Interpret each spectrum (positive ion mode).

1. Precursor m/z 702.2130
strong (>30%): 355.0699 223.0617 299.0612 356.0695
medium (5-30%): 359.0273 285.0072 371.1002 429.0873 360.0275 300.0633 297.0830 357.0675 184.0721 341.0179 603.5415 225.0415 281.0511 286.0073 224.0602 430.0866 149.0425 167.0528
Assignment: Likely siloxane background ion. Retention time: 600 s.

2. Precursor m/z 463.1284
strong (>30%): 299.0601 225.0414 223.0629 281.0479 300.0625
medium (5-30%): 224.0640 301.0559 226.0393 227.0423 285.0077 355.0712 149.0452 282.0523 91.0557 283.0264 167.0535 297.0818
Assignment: No confident formula. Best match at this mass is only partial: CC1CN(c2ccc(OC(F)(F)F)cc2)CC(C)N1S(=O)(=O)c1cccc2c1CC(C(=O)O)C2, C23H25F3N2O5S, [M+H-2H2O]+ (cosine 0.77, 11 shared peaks). Retention time: 495 s.

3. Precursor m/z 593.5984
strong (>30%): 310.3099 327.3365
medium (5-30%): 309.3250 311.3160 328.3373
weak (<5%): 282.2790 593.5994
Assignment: [M+H]+ of C38H76N2O2; a weak lead is CCCCCCCCCCCCCCCCCC(=O)NCCNC(=O)CCCCCCCCCCCCCCCCC or something close to it. Retention time: 711 s.
Fragment ions: m/z 282.2790 C18H36NO+ | m/z 309.3250 C20H41N2+ | m/z 310.3099 C20H40NO+ | m/z 327.3365 C20H43N2O+ | m/z 593.5994 C38H77N2O2+ precursor
Candidates for C38H76N2O2 [M+H]+, with the chance of each: 0.68 CCCCCCCCCCCCCCCCCC(=O)NCCNC(=O)CCCCCCCCCCCCCCCCC | 0.32 none of these

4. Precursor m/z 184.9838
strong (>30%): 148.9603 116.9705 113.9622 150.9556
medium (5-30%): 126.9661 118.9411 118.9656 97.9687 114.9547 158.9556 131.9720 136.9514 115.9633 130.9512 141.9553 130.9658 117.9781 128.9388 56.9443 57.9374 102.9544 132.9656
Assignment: Likely inorganic or metal-containing ion. Retention time: 796 s.

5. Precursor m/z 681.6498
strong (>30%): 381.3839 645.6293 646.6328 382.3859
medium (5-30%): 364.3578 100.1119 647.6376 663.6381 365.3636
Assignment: [M+H]+ of C42H84N2O4; a weak lead is CCCCCCC(O)CCCCCCCCCCC(=O)NCCCCCCNC(=O)CCCCCCCCCCC(O)CCCCCC or something close to it. Retention time: 577 s.
Fragment ions: m/z 100.1119 C6H14N+ | m/z 364.3578 C24H46NO+ | m/z 381.3839 C24H49N2O+ | m/z 645.6293 C42H81N2O2+ (loss of 2 H2O) | m/z 663.6381 C42H83N2O3+ (loss of H2O)
Candidates for C42H84N2O4 [M+H]+, with the chance of each: 0.51 CCCCCCC(O)CCCCCCCCCCC(=O)NCCCCCCNC(=O)CCCCCCCCCCC(O)CCCCCC | 0.04 CCCCCCCCC(O)CCCCCCCCC(=O)NCCCCCCNC(=O)CCCCCCCCC(O)CCCCCCCC | 0.45 none of these

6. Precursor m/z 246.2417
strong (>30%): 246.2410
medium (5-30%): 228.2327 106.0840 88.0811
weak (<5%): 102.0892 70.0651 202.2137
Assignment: Composition C14H32NO2+; not identified further. This scan alone may not settle the call. Retention time: 303 s.
Fragment ions: m/z 228.2327 C14H30NO+ (loss of H2O) | m/z 246.2410 C14H32NO2+ precursor

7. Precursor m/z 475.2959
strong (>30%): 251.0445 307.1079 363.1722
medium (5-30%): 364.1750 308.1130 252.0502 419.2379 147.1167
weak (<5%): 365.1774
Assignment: Ion C28H44O4P+, likely [M+H]+ of C28H43O4P; structure open. Retention time: 489 s.
Fragment ions: m/z 147.1167 C11H15+ | m/z 307.1079 C16H20O4P+ | m/z 363.1722 C20H28O4P+
Candidates for C28H43O4P [M+H]+, with the chance of each: 0.30 bis(2,4-ditert-butylphenyl) hydrogen phosphate, CC(C)(C)c1ccc(OP(=O)(O)Oc2ccc(C(C)(C)C)cc2C(C)(C)C)c(C(C)(C)C)c1 | 0.07 bis(2,6-ditert-butylphenyl) hydrogen phosphate, CC(C)(C)c1cccc(C(C)(C)C)c1OP(=O)(O)Oc1c(C(C)(C)C)cccc1C(C)(C)C | 0.04 CC(C)(C)CC(C)(C)c1ccc(OP(=O)(O)Oc2ccc(C(C)(C)CC(C)(C)C)cc2)cc1 | 0.03 bis(3,5-ditert-butylphenyl) hydrogen phosphate, CC(C)(C)c1cc(OP(=O)(O)Oc2cc(C(C)(C)C)cc(C(C)(C)C)c2)cc(C(C)(C)C)c1 | 0.56 none of these

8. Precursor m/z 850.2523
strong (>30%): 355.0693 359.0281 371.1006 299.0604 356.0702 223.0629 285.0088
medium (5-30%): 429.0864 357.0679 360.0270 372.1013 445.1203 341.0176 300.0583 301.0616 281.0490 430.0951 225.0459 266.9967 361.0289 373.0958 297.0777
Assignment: Likely siloxane background ion. Retention time: 656 s.

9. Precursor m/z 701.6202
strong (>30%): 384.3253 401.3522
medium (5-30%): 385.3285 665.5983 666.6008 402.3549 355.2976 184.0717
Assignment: Best ion formula, uncertain: C44H81N2O4+. Retention time: 574 s.
Fragment ions: m/z 355.2976 C25H39O+ | m/z 384.3253 C26H42NO+ | m/z 401.3522 C26H45N2O+ | m/z 665.5983 C44H77N2O2+ (loss of 2 H2O) | m/z 666.6008 C44H78N2O2+•
Candidates for C44H80N2O4 [M+H]+, with the chance of each: 0.28 CCCCCCC(O)CCCCCCCCCCC(=O)NCc1cccc(CNC(=O)CCCCCCCCCCC(O)CCCCCC)c1 | 0.17 CCCCCCC(O)CCCCCCCCCCC(=O)NCc1ccc(CNC(=O)CCCCCCCCCCC(O)CCCCCC)cc1 | 0.03 CCCCCCCC(O)CCCCCCCCCC(=O)NCc1cccc(CNC(=O)CCCCCCCCCC(O)CCCCCCC)c1 | 0.52 none of these

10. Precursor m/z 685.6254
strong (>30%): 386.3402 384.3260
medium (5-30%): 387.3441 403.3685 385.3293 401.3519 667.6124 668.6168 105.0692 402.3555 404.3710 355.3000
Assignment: Best ion formula, uncertain: C44H81N2O3+. Retention time: 664 s.
Fragment ions: m/z 105.0692 C8H9+ | m/z 355.3000 C25H39O+ | m/z 384.3260 C26H42NO+ | m/z 386.3402 C26H44NO+ | m/z 401.3519 C26H45N2O+ | m/z 403.3685 C26H47N2O+ | m/z 667.6124 C44H79N2O2+ (loss of H2O) | m/z 668.6168 C44H80N2O2+•
Candidates for C44H80N2O3 [M+H]+, with the chance of each: 0.26 CCCCCCCCCCCCCCCCCC(=O)NCc1cccc(CNC(=O)CCCCCCCCCCC(O)CCCCCC)c1 | 0.74 none of these

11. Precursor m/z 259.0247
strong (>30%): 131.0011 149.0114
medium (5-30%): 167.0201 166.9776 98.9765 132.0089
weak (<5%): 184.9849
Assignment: Likely metal adduct ion. Retention time: 334 s.

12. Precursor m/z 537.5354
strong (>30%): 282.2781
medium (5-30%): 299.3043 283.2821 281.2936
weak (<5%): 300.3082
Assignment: [M+H]+ of C34H68N2O2; a weak lead is N-[2-(hexadecanoylamino)ethyl]hexadecanamide, CCCCCCCCCCCCCCCC(=O)NCCNC(=O)CCCCCCCCCCCCCCC or something close to it. Retention time: 718 s.
Fragment ions: m/z 281.2936 C18H37N2+ | m/z 282.2781 C18H36NO+ | m/z 299.3043 C18H39N2O+
Candidates for C34H68N2O2 [M+H]+, with the chance of each: 0.68 N-[2-(hexadecanoylamino)ethyl]hexadecanamide, CCCCCCCCCCCCCCCC(=O)NCCNC(=O)CCCCCCCCCCCCCCC | 0.32 none of these

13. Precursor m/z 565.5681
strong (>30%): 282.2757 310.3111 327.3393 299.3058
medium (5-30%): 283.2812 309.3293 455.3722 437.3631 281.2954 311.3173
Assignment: Best ion formula, uncertain: C36H73N2O2+. This spectrum alone may not be enough to confirm it. Retention time: 502 s.

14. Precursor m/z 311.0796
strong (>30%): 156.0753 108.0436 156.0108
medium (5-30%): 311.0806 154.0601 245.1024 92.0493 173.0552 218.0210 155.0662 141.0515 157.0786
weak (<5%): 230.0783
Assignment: Likely Sulfadimethoxine, COc1cc(NS(=O)(=O)c2ccc(N)cc2)nc(OC)n1 (C12H14N4O4S, [M+H]+). Retention time: 262 s.
Fragment ions: m/z 92.0493 C6H6N+ (*c1ccc(N)cc1) | m/z 108.0436 C6H6NO+ | m/z 154.0601 C6H8N3O2+ (*Nc1cc(OC)nc(OC)n1) | m/z 156.0108 C6H6NO2S+ (*S(=O)(=O)c1ccc(N)cc1) | m/z 173.0552 C6H9N2O4+ | m/z 245.1024 C12H13N4O2+ (loss of H2O2S) | m/z 311.0806 C12H15N4O4S+ precursor
Candidates for C12H14N4O4S [M+H]+, with the chance of each: 0.79 Sulfadimethoxine, COc1cc(NS(=O)(=O)c2ccc(N)cc2)nc(OC)n1 | 0.09 sulphamoprine, COc1cc(OC)nc(NS(=O)(=O)c2ccc(N)cc2)n1 | 0.05 Sulfadoxine, COc1ncnc(NS(=O)(=O)c2ccc(N)cc2)c1OC | 0.07 none of these

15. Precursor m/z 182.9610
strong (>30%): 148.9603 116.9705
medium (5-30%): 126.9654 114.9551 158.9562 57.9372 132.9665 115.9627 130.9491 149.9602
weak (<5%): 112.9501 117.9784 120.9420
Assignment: Likely inorganic or metal-containing ion. Retention time: 793 s.

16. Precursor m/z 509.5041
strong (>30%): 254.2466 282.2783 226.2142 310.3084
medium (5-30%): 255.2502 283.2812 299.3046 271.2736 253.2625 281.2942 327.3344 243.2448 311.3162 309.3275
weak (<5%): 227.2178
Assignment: [M+H]+ of C32H64N2O2; a weak lead is N-[2-(tetradecanoylamino)ethyl]hexadecanamide, CCCCCCCCCCCCCCCC(=O)NCCNC(=O)CCCCCCCCCCCCC or something close to it. Retention time: 670 s.
Fragment ions: m/z 253.2625 C16H33N2+ | m/z 254.2466 C16H32NO+ | m/z 271.2736 C16H35N2O+ | m/z 281.2942 C18H37N2+ | m/z 282.2783 C18H36NO+ | m/z 299.3046 C18H39N2O+ | m/z 309.3275 C20H41N2+ | m/z 310.3084 C20H40NO+ | m/z 327.3344 C20H43N2O+
Candidates for C32H64N2O2 [M+H]+, with the chance of each: 0.50 N-[2-(tetradecanoylamino)ethyl]hexadecanamide, CCCCCCCCCCCCCCCC(=O)NCCNC(=O)CCCCCCCCCCCCC | 0.50 none of these

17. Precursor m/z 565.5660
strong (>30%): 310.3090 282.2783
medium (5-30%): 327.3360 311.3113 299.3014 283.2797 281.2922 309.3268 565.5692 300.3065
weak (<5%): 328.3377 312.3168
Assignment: [M+H]+ of C36H72N2O2; a weak lead is N-[2-(hexadecanoylamino)ethyl]octadecanamide, CCCCCCCCCCCCCCCCCC(=O)NCCNC(=O)CCCCCCCCCCCCCCC or something close to it. Likely class: Fatty Acyls. Retention time: 787 s.
Fragment ions: m/z 282.2783 C18H36NO+ | m/z 309.3268 C20H41N2+ | m/z 310.3090 C20H40NO+ | m/z 327.3360 C20H43N2O+ | m/z 565.5692 C36H73N2O2+ precursor
Candidates for C36H72N2O2 [M+H]+, with the chance of each: 0.43 N-[2-(hexadecanoylamino)ethyl]octadecanamide, CCCCCCCCCCCCCCCCCC(=O)NCCNC(=O)CCCCCCCCCCCCCCC | 0.57 none of these

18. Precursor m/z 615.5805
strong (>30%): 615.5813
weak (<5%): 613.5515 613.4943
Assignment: Composition C38H76N2NaO2+; not identified further. Another ion of the same compound would help confirm this. Retention time: 712 s.

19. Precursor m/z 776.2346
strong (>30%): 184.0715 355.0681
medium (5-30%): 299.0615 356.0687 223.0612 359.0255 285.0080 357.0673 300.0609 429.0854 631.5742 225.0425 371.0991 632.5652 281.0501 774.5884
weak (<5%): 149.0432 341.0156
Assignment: Likely siloxane background ion. Retention time: 629 s.

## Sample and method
MS platform: maXis
Sample metadata: method: C18 UHPLC, positive mode, maXis Impact; run type: blank
Data set: GFOP - Food - plate25 complex mixed
MassIVE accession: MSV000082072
